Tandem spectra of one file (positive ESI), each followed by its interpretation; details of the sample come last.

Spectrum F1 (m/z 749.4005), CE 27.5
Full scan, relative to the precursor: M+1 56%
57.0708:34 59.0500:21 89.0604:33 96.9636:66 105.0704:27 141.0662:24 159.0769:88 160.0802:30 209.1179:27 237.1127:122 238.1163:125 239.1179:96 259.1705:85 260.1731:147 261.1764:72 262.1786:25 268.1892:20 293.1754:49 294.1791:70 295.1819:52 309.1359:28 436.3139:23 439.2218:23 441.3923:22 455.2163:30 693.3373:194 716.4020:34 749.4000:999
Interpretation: Precursor loses C4H8 to 693.3373. Low-mass fragments fit 159.0769 C6H11N2O3+, 141.0662 C6H9N2O2+, 105.0704 C8H9+, 89.0604 C4H9O2+. Often a marker: 89.0604 (polyethylene glycol unit); isomers are possible. Formula: undetermined. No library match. RT 170 s.

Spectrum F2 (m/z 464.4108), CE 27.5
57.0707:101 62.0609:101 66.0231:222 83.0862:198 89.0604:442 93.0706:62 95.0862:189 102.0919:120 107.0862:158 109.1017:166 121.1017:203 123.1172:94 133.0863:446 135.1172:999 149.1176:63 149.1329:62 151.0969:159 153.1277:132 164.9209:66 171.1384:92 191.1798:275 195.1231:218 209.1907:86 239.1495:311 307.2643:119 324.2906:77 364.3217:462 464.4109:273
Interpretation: Ion formula probably C29H54NO3+. The call may need more than this one scan. The spectrum may be mixed. RT 181 s.
Peak assignments: 57.0707 = C4H9+ | 62.0609 = C2H8NO+ | 83.0862 = C6H11+ | 93.0706 = C7H9+ | 95.0862 = C7H11+ | 102.0919 = C5H12NO+ | 107.0862 = C8H11+ | 109.1017 = C8H13+ | 121.1017 = C9H13+ | 123.1172 = C9H15+ | 135.1172 = C10H15+ | 149.1176 = C7H17O3+ | 149.1329 = C11H17+ | 153.1277 = C10H17O+ | 171.1384 = C10H19O2+ | 191.1798 = C14H23+ | 209.1907 = C14H25O+ | 307.2643 = C20H35O2+ | 324.2906 = C20H38NO2+ | 364.3217 = C23H42NO2+ | 464.4109 = precursor

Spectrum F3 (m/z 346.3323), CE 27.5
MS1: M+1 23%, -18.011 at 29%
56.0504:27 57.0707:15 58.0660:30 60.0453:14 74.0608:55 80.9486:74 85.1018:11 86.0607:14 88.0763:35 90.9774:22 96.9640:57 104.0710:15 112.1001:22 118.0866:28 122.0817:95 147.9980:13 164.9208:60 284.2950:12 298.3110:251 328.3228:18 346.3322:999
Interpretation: [M+H]+ of C20H43NO3; a weak lead is N,N-bis(2-hydroxyethyl)hexadecan-1-amine oxide, CCCCCCCCCCCCCCCC[N+]([O-])(CCO)CCO or something close to it. Class: Organonitrogen compounds. RT 181 s.
Peak assignments: 56.0504 = C3H6N+ | 57.0707 = C4H9+ | 58.0660 = C3H8N+ | 60.0453 = C2H6NO+ | 74.0608 = C3H8NO+ | 85.1018 = C6H13+ | 86.0607 = C4H8NO+ | 88.0763 = C4H10NO+ | 104.0710 = C4H10NO2+ | 118.0866 = C5H12NO2+ | 122.0817 = C4H12NO3+ | 284.2950 = C18H38NO+ (C2H6O2 lost) | 298.3110 = C19H40NO+ (CH4O2 lost) | 328.3228 = C20H42NO2+ (H2O lost) | 346.3322 = precursor
Ranked candidates for C20H43NO3 [M+H]+: N,N-bis(2-hydroxyethyl)hexadecan-1-amine oxide, CCCCCCCCCCCCCCCC[N+]([O-])(CCO)CCO (0.57) | none of these (0.43)

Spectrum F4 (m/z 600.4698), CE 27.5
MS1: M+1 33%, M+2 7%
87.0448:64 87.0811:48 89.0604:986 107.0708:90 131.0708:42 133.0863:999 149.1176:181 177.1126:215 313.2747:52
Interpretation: [M+NH4]+ of C30H62O10; probably Polidocanol, CCCCCCCCCCCCOCCOCCOCCOCCOCCOCCOCCOCCOCCO or a near isomer. Class: Organooxygen compounds. RT 154 s.
Peak assignments: 87.0448 = C4H7O2+ | 87.0811 = C5H11O+ | 89.0604 = C4H9O2+ | 107.0708 = C4H11O3+ | 131.0708 = C6H11O3+ | 133.0863 = C6H13O3+ | 149.1176 = C7H17O3+ | 177.1126 = C8H17O4+ | 313.2747 = C19H37O3+
Ranked candidates for C30H62O10 [M+NH4]+: Polidocanol, CCCCCCCCCCCCOCCOCCOCCOCCOCCOCCOCCOCCOCCO (0.84) | none of these (0.16)

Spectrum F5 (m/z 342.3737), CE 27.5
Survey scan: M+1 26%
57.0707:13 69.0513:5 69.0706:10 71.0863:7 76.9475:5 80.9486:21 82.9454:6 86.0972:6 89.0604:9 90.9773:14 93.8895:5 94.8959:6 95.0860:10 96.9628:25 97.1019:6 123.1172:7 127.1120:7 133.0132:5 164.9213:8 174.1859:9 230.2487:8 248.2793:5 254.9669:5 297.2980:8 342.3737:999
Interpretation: Ion formula probably C22H48NO+. This scan alone may not settle the call. RT 170 s.

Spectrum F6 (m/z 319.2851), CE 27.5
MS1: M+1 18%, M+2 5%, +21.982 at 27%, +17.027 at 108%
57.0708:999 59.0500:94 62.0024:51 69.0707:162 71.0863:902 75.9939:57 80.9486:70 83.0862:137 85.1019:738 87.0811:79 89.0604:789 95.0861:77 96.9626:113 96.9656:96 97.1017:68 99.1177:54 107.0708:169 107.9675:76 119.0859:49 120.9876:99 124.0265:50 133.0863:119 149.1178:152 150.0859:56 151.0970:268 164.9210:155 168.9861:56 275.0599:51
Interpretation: Ion C18H39O4+, likely [M+H]+ of C18H38O4; structure open. Class: Organooxygen compounds. RT 157 s.
Peak assignments: 57.0708 = C4H9+ | 59.0500 = C3H7O+ | 69.0707 = C5H9+ | 71.0863 = C5H11+ | 83.0862 = C6H11+ | 85.1019 = C6H13+ | 87.0811 = C5H11O+ | 95.0861 = C7H11+ | 97.1017 = C7H13+ | 99.1177 = C7H15+ | 107.0708 = C4H11O3+ | 119.0859 = C9H11+ | 149.1178 = C7H17O3+ | 151.0970 = C6H15O4+
Ranked candidates for C18H38O4 [M+H]+: Triethylene Glycol Monododecyl Ether, CCCCCCCCCCCCOCCOCCOCCO (0.30) | none of these (0.70)

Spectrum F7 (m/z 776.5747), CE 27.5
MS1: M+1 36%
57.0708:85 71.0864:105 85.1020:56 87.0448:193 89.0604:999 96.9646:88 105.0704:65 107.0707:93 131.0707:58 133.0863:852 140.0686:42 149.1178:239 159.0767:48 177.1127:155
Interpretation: Ion formula probably C38H82NO14+. Class: Organooxygen compounds. RT 146 s.
Peak assignments: 57.0708 = C4H9+ | 71.0864 = C5H11+ | 85.1020 = C6H13+ | 87.0448 = C4H7O2+ | 89.0604 = C4H9O2+ | 105.0704 = C8H9+ | 107.0707 = C4H11O3+ | 131.0707 = C6H11O3+ | 133.0863 = C6H13O3+ | 149.1178 = C7H17O3+ | 177.1127 = C8H17O4+
Ranked candidates for C38H78O14 [M+NH4]+: CCCCCCCCCCCCOCCOCCOCCOCCOCCOCCOCCOCCOCCOCCOCCOCCOCCO (0.42) | none of these (0.58)

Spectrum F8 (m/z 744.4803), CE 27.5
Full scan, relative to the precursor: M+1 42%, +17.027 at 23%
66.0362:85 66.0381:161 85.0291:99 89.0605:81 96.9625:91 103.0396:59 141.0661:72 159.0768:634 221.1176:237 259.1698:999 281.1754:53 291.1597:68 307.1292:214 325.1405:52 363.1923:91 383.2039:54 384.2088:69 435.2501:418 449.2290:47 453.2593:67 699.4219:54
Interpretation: Low-mass fragments fit 159.0768 C6H11N2O3+, 141.0661 C6H9N2O2+, 103.0396 C4H7O3+, 89.0605 C4H9O2+, 85.0291 C4H5O2+. Tentative formulas, best first: C41H66N3O9+, score 0.15. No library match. RT 181 s.

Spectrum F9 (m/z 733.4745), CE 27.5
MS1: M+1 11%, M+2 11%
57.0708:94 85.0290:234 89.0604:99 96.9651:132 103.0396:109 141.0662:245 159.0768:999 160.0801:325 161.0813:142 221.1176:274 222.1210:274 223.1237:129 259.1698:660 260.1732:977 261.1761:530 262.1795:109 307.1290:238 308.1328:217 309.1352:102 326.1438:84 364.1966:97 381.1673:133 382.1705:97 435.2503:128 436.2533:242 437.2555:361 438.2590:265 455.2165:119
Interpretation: Low-mass fragments fit 159.0768 C6H11N2O3+, 141.0662 C6H9N2O2+, 103.0396 C4H7O3+, 89.0604 C4H9O2+, 85.0290 C4H5O2+. Formula: undetermined. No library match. RT 179 s.

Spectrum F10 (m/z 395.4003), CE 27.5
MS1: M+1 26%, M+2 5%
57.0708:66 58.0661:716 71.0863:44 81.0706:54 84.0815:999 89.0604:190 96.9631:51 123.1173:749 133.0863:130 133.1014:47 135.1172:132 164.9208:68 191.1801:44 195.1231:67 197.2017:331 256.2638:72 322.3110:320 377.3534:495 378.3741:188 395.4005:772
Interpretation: [M+H]+ of C25H50N2O; a weak lead is N-(2,2,6,6-tetramethylpiperidin-4-yl)hexadecanamide, CCCCCCCCCCCCCCCC(=O)NC1CC(C)(C)NC(C)(C)C1 or something close to it. RT 192 s.
Peak assignments: 57.0708 = C4H9+ | 58.0661 = C3H8N+ | 71.0863 = C5H11+ | 81.0706 = C6H9+ | 84.0815 = C5H10N+ | 123.1173 = C9H15+ | 133.1014 = C10H13+ | 135.1172 = C10H15+ | 191.1801 = C14H23+ | 197.2017 = C12H25N2+ | 256.2638 = C16H34NO+ | 322.3110 = C21H40NO+ (C4H11N lost) | 378.3741 = C25H48NO+ (NH3 lost) | 395.4005 = precursor
Ranked candidates for C25H50N2O [M+H]+: N-(2,2,6,6-tetramethylpiperidin-4-yl)hexadecanamide, CCCCCCCCCCCCCCCC(=O)NC1CC(C)(C)NC(C)(C)C1 (0.63) | CCC(C)(CC)CC(C)(C(=O)NC1CC(C)(C)NC(C)(C)C1)C(C)(CC)CC (0.03) | none of these (0.34)

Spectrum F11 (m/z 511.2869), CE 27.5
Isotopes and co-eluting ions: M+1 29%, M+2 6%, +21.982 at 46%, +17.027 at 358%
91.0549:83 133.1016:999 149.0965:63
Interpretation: Low-mass fragments fit 149.0965 C10H13O+, 133.1016 C10H13+, 91.0549 C7H7+. Formula: undetermined. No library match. RT 192 s.

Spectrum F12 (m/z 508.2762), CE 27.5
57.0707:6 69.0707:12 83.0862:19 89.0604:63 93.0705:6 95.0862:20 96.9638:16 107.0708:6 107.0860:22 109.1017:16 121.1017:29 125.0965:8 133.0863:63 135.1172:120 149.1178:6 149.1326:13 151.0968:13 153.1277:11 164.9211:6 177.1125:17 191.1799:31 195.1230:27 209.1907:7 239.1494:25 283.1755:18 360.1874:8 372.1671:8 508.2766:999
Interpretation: Low-mass fragments fit 153.1277 C10H17O+, 151.0968 C6H15O4+, 149.1326 C11H17+, 149.1178 C7H17O3+, 135.1172 C10H15+, 133.0863 C6H13O3+, 125.0965 C8H13O+, 121.1017 C9H13+, 109.1017 C8H13+, 107.0860 C8H11+, 107.0708 C4H11O3+, 95.0862 C7H11+, 93.0705 C7H9+, 89.0604 C4H9O2+, 83.0862 C6H11+. Often a marker: 133.0863 (polyethylene glycol unit), 89.0604 (polyethylene glycol unit); isomers are possible. Formula: undetermined. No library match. The spectrum may be mixed. RT 189 s.

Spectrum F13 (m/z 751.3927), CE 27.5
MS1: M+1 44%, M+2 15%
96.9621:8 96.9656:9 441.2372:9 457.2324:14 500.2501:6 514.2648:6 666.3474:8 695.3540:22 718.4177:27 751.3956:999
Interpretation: Ion formula probably C40H60KN2O9+. This ion alone may not settle the call. RT 177 s.

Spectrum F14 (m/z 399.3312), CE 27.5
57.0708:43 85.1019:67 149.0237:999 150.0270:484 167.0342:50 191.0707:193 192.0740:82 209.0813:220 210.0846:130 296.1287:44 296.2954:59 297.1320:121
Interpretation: Ion formula probably C23H44NO4+. What was isolated is the M+1 isotope of that ion. The spectrum may be mixed. RT 155 s.

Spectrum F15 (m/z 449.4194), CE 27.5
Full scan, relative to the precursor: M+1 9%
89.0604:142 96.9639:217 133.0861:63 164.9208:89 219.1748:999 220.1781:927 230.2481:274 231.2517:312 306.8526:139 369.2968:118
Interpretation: Composition C29H54NO2+; not identified further. What was isolated is the M+1 isotope of that ion. RT 170 s.

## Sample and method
Organism or sample type: Homo sapiens
Acquired on: Thermo Q Exactive Orbitrap
Material: adipose tissue
Extract: acetonitrile phase (polar lipids)
Clinical group: healthy
Run details: extraction phase: ACN; chromatography: Reversed phase; Thermo Accucore C18 (150 x 2.1mm,2.6um)
Dataset: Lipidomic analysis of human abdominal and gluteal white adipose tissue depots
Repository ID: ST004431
